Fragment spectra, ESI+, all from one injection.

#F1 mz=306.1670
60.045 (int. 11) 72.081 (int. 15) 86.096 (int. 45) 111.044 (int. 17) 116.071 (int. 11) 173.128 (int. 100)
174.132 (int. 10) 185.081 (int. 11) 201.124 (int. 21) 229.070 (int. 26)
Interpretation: Best ion formula, uncertain: C12H24N3O6+. This scan alone may not settle the call. Confidence 0.72. tR 30 s.
Ranked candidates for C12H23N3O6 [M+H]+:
Ser-Leu-Ser, CC(C)CC(NC(=O)C(N)CO)C(=O)NC(CO)C(=O)O 0.11
other 0.89
Assigned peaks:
60.045 C2H6NO+
72.081 C4H10N+
86.096 C5H12N+
111.044 C6H7O2+
116.071 C5H10NO2+
173.128 C8H17N2O2+
185.081 C9H13O4+
201.124 C9H17N2O3+

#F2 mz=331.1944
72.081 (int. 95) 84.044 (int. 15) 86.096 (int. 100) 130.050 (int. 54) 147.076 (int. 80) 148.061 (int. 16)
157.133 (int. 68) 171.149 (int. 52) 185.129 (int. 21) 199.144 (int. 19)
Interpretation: Small ions: 147.076 C5H11N2O3+, 130.050 C5H8NO3+, 86.096 C5H12N+, 84.044 C4H6NO+, 72.081 C4H10N+. Possible markers: 86.096 (leucine or isoleucine immonium). tR 30 s.

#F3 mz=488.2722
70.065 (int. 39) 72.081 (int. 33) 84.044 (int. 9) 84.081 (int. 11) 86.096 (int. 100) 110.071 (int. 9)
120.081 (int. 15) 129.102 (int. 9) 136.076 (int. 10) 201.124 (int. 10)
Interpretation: Best ion formula, uncertain: C21H38N5O8+. This scan alone may not settle the call. Confidence 0.85. tR 146 s.
Assigned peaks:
70.065 C4H8N+
72.081 C4H10N+
84.044 C4H6NO+
84.081 C5H10N+
86.096 C5H12N+
110.071 C5H8N3+
120.081 C8H10N+
129.102 C6H13N2O+
136.076 C8H10NO+
201.124 C9H17N2O3+

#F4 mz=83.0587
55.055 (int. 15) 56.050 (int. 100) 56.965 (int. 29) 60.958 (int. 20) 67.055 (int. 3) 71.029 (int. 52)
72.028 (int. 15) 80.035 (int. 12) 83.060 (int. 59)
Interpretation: No annotation. tR 146 s.

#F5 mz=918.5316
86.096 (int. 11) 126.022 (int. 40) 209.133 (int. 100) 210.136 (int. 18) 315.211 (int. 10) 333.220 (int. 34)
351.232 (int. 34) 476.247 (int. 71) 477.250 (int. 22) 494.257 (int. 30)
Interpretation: Small ions: 86.096 C5H12N+. tR 215 s.

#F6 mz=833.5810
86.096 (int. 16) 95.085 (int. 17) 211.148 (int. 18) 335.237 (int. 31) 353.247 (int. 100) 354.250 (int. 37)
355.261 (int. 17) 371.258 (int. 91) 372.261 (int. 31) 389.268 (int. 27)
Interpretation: Small ions: 95.085 C7H11+, 86.096 C5H12N+. Possible markers: 86.096 (leucine or isoleucine immonium). tR 216 s.

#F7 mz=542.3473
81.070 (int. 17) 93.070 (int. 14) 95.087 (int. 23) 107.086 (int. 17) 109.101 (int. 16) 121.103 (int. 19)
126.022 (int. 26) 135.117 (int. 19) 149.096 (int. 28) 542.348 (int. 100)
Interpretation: Small ions: 135.117 C10H15+, 109.101 C8H13+, 107.086 C8H11+, 95.087 C7H11+, 93.070 C7H9+, 81.070 C6H9+. tR 270 s.

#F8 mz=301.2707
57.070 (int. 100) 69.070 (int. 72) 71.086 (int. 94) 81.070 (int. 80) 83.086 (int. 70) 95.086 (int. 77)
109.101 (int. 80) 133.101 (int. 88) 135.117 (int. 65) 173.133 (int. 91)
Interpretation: Small ions: 95.086 C7H11+, 83.086 C6H11+, 81.070 C6H9+, 71.086 C5H11+, 69.070 C5H9+, 57.070 C4H9+. tR 329 s.

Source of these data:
Species: Mus musculus
MS platform: Q-Exactive
Preparation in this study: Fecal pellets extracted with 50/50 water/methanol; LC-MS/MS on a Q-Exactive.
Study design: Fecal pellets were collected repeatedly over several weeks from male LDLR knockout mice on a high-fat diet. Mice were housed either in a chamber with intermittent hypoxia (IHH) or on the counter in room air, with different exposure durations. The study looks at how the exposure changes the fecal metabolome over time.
Genotype: LDLR knockout
Time: collection 13
Dose: 8 weeks
Extract: 50/50 water/methanol
Medium: high-fat diet
Setting: In chamber
Cage: 1
Material: feces
Latitude and longitude as deposited: 32.84 N, 117.26 W
Treatment: intermittent hypoxia (IHH)
Project: Mouse Fecal Metabolites
Tags: Mouse, Fecal, Feces
Accession: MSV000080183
